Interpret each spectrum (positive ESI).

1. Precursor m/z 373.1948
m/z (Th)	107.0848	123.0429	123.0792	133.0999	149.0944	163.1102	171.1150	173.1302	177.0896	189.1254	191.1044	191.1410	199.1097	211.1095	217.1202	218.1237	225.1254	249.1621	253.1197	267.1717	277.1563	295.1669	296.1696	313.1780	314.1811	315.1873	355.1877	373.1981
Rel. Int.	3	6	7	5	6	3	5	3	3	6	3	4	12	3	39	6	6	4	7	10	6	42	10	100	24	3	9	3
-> Candidate ion formulas, none certain: C17H29N2O7+ (score 0.30, explains 100%). RT = 508 s

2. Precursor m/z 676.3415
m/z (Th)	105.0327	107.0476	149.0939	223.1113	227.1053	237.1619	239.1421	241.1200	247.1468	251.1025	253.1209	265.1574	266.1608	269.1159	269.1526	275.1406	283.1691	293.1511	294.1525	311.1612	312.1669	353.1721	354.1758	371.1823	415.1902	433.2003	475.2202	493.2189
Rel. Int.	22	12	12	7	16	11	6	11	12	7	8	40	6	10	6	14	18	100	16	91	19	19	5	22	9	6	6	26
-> Likely formula C39H46O9 ([M+NH4]+, ion C39H50NO9+). Class: Prenol lipids. This scan alone may not settle the call. RT = 491 s.
Assigned peaks: m/z 493.2189 C29H33O7+; m/z 433.2003 C27H29O5+; m/z 415.1902 C27H27O4+; m/z 353.1721 C22H25O4+; m/z 311.1612 C20H23O3+; m/z 293.1511 C20H21O2+; m/z 283.1691 C19H23O2+; m/z 275.1406 C20H19O+; m/z 269.1526 C18H21O2+; m/z 269.1159 C17H17O3+; m/z 265.1574 C19H21O+; m/z 253.1209 C17H17O2+; m/z 247.1468 C19H19+; m/z 241.1200 C16H17O2+; m/z 239.1421 C17H19O+; m/z 237.1619 C18H21+; m/z 227.1053 C15H15O2+; m/z 223.1113 C16H15O+; m/z 149.0939 C10H13O+; m/z 107.0476 C7H7O+; m/z 105.0327 C7H5O+

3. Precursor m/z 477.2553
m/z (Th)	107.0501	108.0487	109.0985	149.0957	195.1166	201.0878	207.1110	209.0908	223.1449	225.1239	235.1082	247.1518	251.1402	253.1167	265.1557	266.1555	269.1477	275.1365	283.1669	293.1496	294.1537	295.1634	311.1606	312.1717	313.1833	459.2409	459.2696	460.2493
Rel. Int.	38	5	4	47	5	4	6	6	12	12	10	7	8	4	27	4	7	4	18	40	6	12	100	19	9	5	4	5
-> Candidate ion formulas, none certain: C20H37N4O9+ (score 0.19, explains 100%). RT = 501 s

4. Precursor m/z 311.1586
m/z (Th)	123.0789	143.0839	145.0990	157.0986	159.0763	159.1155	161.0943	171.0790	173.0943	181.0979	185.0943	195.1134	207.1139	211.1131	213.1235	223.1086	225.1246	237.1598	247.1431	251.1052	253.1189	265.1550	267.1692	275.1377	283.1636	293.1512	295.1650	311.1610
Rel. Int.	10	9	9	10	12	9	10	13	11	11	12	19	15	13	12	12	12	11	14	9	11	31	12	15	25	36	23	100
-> Mass differences fit CO to 283.1636, 2 H2O to 275.1377, CH2O2 to 265.1550, CH2O2 + H2O to 247.1431. Candidate ion formulas, none certain: C15H23N2O5+ (score 0.71, explains 95%); C13H28O6P+ (score 0.24, explains 91%). Top candidate: [M+H]+ of C15H22N2O5. Under C15H23N2O5+: fragment formulas: 293.1512 C15H21N2O4+, 283.1636 C14H23N2O4+, 275.1377 C15H19N2O3+, 267.1692 C14H23N2O3+, 265.1550 C14H21N2O3+, 253.1189 C12H17N2O4+, 247.1431 C14H19N2O2+, 237.1598 C13H21N2O2+, 225.1246 C11H17N2O3+, 223.1086 C11H15N2O3+, 213.1235 C10H17N2O3+, 207.1139 C11H15N2O2+, 195.1134 C10H15N2O2+, 185.0943 C13H13O+, 181.0979 C9H13N2O2+, 173.0943 C12H13O+, 171.0790 C12H11O+, 161.0943 C11H13O+, 159.1155 C12H15+, 159.0763 C6H11N2O3+, 157.0986 C7H13N2O2+, 145.0990 C11H13+, 143.0839 C11H11+, 123.0789 C8H11O+. RT = 502 s

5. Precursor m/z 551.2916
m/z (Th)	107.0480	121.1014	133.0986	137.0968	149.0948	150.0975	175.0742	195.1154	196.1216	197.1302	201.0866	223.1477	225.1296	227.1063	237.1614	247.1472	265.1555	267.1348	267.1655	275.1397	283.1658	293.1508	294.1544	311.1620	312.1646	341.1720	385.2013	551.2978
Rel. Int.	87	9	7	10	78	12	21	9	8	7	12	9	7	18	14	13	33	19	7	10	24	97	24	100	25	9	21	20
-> Best ion formula, uncertain: C31H44NaO7+. This ion alone may not settle the call. RT = 493 s.
Assigned peaks: m/z 551.2978 precursor; m/z 225.1296 C16H17O+; m/z 201.0866 C11H14NaO2+; m/z 137.0968 C9H13O+; m/z 121.1014 C9H13+

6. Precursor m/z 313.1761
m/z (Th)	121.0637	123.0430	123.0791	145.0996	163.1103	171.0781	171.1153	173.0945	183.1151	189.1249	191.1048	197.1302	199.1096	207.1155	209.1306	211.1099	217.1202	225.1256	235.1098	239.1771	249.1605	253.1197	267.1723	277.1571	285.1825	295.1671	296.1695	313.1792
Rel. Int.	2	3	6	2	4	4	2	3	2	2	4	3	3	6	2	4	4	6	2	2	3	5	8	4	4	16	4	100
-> Best ion formula, uncertain: C20H25O3+. This scan alone may not settle the call. RT = 507 s.
Assigned peaks: m/z 313.1792 precursor; m/z 295.1671 C20H23O2+; m/z 285.1825 C19H25O2+; m/z 277.1571 C20H21O+; m/z 267.1723 C19H23O+; m/z 253.1197 C17H17O2+; m/z 249.1605 C19H21+; m/z 239.1771 C18H23+; m/z 235.1098 C17H15O+; m/z 225.1256 C16H17O+; m/z 217.1202 C14H17O2+; m/z 211.1099 C15H15O+; m/z 209.1306 C16H17+; m/z 207.1155 C16H15+; m/z 199.1096 C14H15O+; m/z 197.1302 C15H17+; m/z 191.1048 C12H15O2+; m/z 189.1249 C13H17O+; m/z 183.1151 C14H15+; m/z 173.0945 C12H13O+; m/z 171.1153 C13H15+; m/z 171.0781 C12H11O+; m/z 163.1103 C11H15O+; m/z 145.0996 C11H13+; m/z 123.0791 C8H11O+; m/z 123.0430 C7H7O2+; m/z 121.0637 C8H9O+

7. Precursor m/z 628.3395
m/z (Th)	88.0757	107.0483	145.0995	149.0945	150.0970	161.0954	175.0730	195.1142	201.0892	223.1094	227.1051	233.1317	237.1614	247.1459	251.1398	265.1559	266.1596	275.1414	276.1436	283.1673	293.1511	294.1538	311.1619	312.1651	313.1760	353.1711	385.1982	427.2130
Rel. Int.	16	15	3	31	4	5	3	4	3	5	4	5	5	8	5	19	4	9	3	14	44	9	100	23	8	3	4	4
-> Best ion formula, uncertain: C35H50NO9+. This scan alone may not settle the call. RT = 512 s.
Assigned peaks: m/z 385.1982 C23H29O5+; m/z 313.1760 C20H25O3+; m/z 311.1619 C20H23O3+; m/z 293.1511 C20H21O2+; m/z 283.1673 C19H23O2+; m/z 275.1414 C20H19O+; m/z 265.1559 C19H21O+; m/z 251.1398 C18H19O+; m/z 247.1459 C19H19+; m/z 237.1614 C18H21+; m/z 233.1317 C18H17+; m/z 223.1094 C16H15O+; m/z 195.1142 C15H15+; m/z 161.0954 C11H13O+; m/z 149.0945 C10H13O+; m/z 107.0483 C7H7O+

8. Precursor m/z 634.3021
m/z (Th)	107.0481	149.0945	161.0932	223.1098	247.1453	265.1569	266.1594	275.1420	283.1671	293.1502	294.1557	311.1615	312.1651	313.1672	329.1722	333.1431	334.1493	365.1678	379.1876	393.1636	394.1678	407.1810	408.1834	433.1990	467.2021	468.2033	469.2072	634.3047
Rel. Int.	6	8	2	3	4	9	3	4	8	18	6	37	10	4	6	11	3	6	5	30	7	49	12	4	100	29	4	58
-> Best ion formula, uncertain: C36H44NO9+. This scan alone may not settle the call. RT = 494 s.
Assigned peaks: m/z 634.3047 precursor; m/z 467.2021 C27H31O7+; m/z 407.1810 C25H27O5+; m/z 379.1876 C24H27O4+; m/z 329.1722 C20H25O4+; m/z 311.1615 C20H23O3+; m/z 293.1502 C20H21O2+; m/z 283.1671 C19H23O2+; m/z 275.1420 C20H19O+; m/z 265.1569 C19H21O+; m/z 247.1453 C19H19+; m/z 149.0945 C10H13O+; m/z 107.0481 C7H7O+

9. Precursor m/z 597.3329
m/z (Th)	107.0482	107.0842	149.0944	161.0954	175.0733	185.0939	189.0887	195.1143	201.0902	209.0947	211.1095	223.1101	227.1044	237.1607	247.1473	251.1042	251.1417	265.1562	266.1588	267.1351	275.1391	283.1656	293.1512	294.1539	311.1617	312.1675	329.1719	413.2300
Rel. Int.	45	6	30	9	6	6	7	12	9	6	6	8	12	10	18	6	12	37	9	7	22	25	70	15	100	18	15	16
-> Candidate ion formulas, none certain: C35H50O6P+ (score 0.15, explains 97%). RT = 496 s

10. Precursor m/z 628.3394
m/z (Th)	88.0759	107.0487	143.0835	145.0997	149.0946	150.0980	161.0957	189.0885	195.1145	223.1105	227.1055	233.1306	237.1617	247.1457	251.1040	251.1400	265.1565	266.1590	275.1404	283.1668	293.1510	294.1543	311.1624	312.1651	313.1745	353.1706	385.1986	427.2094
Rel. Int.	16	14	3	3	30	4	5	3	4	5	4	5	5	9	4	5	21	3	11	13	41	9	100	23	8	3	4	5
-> Low-mass fragments fit 88.0759 C4H10NO+. Candidate ion formulas, none certain: C35H51NO7P+ (score 0.18, explains 100%). RT = 513 s

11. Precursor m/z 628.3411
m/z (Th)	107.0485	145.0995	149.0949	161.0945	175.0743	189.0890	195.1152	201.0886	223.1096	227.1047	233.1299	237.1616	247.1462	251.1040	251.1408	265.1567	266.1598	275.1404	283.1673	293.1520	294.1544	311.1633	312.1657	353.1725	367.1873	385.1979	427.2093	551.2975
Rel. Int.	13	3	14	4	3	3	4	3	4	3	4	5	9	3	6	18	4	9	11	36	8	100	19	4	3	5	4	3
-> Candidate ion formulas, none certain: C35H51NO7P+ (score 0.18, explains 100%). RT = 491 s

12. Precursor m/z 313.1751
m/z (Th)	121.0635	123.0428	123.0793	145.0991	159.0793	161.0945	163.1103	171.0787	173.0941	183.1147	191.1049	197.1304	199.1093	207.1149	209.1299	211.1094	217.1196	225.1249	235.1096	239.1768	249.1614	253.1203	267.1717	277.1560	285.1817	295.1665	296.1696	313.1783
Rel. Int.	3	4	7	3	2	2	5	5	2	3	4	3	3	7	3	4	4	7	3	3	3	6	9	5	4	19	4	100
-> Mass differences fit H2O to 295.1665, CO to 285.1817, 2 H2O to 277.1560, CH2O2 to 267.1717. Candidate ion formulas, none certain: C15H25N2O5+ (score 0.77, explains 94%); C13H30O6P+ (score 0.17, explains 91%). Top candidate: [M+H]+ of C15H24N2O5. Under C15H25N2O5+: main product ions: 295.1665 C15H23N2O4+, 285.1817 C14H25N2O4+, 277.1560 C15H21N2O3+, 267.1717 C14H23N2O3+, 253.1203 C12H17N2O4+, 249.1614 C14H21N2O2+, 239.1768 C13H23N2O2+, 235.1096 C12H15N2O3+, 225.1249 C11H17N2O3+, 211.1094 C10H15N2O3+, 209.1299 C11H17N2O2+, 197.1304 C10H17N2O2+, 191.1049 C12H15O2+, 183.1147 C14H15+, 173.0941 C12H13O+, 171.0787 C12H11O+, 163.1103 C11H15O+, 161.0945 C11H13O+, 159.0793 C11H11O+, 145.0991 C11H13+, 123.0793 C8H11O+, 123.0428 C7H7O2+, 121.0635 C8H9O+. RT = 505 s

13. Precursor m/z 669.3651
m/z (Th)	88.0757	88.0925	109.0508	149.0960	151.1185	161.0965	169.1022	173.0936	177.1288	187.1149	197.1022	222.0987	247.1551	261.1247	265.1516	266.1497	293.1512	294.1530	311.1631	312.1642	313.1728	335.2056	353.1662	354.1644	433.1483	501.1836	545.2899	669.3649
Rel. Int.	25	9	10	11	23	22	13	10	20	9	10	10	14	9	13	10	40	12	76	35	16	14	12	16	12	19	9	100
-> Low-mass fragments fit 88.0757 C4H10NO+. RT = 490 s

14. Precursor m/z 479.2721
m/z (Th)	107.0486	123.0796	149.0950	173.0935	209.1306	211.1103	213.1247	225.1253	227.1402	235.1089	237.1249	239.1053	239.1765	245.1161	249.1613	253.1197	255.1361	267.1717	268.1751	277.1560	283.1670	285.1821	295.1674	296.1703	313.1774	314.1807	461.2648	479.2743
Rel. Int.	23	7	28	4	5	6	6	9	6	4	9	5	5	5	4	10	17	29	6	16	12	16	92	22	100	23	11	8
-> Mass differences fit H2O to 461.2648. Candidate ion formulas, none certain: C25H39N2O7+ (score 0.18, explains 100%). RT = 510 s

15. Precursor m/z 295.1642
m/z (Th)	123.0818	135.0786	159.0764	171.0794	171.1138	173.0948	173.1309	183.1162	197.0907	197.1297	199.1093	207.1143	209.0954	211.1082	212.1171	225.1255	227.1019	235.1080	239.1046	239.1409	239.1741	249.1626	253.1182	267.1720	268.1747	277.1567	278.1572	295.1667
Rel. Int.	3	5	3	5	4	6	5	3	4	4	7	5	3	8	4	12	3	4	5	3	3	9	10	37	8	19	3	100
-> Mass differences fit C3H6 to 253.1182. Candidate ion formulas, none certain: C15H23N2O4+ (score 0.89, explains 86%). Top candidate: [M+H]+ of C15H22N2O4. Under C15H23N2O4+: fragment formulas: 277.1567 C15H21N2O3+, 267.1720 C14H23N2O3+, 253.1182 C12H17N2O4+, 239.1741 C13H23N2O2+, 239.1409 C12H19N2O3+, 239.1046 C11H15N2O4+, 235.1080 C12H15N2O3+, 227.1019 C10H15N2O4+, 225.1255 C11H17N2O3+, 211.1082 C10H15N2O3+, 207.1143 C11H15N2O2+, 197.1297 C10H17N2O2+, 197.0907 C9H13N2O3+, 183.1162 C14H15+, 173.1309 C13H17+, 173.0948 C12H13O+, 171.1138 C8H15N2O2+, 171.0794 C12H11O+, 159.0764 C6H11N2O3+, 135.0786 C9H11O+, 123.0818 C8H11O+. RT = 512 s

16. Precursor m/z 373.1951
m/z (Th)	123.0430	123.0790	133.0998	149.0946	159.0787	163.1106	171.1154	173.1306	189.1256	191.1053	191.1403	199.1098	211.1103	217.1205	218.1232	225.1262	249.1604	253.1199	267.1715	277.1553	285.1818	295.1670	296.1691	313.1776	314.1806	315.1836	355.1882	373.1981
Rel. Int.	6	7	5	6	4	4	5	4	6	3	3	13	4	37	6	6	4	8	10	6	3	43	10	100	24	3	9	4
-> Candidate ion formulas, none certain: C17H29N2O7+ (score 0.34, explains 100%). RT = 507 s

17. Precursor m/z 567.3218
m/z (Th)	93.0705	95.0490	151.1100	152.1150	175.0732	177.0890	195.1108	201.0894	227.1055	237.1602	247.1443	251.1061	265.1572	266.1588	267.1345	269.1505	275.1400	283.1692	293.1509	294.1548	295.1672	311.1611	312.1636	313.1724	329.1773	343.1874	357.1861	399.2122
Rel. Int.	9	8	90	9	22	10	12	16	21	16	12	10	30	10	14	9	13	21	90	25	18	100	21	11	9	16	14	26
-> Best ion formula, uncertain: C32H48NaO7+. This ion alone may not settle the call. RT = 500 s.
Assigned peaks: m/z 329.1773 C20H25O4+; m/z 95.0490 C6H7O+; m/z 93.0705 C7H9+

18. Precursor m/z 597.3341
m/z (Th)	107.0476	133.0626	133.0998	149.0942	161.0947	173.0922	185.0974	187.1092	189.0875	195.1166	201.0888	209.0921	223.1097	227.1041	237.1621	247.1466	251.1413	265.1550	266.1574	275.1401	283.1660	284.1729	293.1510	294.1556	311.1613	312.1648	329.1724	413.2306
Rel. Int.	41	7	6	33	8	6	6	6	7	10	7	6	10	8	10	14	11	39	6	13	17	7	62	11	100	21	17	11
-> Candidate ion formulas, none certain: C35H50O6P+ (score 0.26, explains 100%). RT = 495 s

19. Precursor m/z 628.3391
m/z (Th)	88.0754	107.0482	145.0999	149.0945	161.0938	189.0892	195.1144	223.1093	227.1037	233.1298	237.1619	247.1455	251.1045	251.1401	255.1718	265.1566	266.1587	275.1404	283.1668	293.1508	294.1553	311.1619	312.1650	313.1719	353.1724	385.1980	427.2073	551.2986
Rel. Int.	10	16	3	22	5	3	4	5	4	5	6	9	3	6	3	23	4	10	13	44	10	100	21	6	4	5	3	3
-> Low-mass fragments fit 88.0754 C4H10NO+. Candidate ion formulas, none certain: C35H51NO7P+ (score 0.16, explains 97%). RT = 506 s

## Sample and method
Organism or sample type: Euphorbia lathyris
Acquired on: Maxis II q-TOF
Preparation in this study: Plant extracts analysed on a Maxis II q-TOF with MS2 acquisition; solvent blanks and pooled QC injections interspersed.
Run details: material: stem
Project: Various plant parts
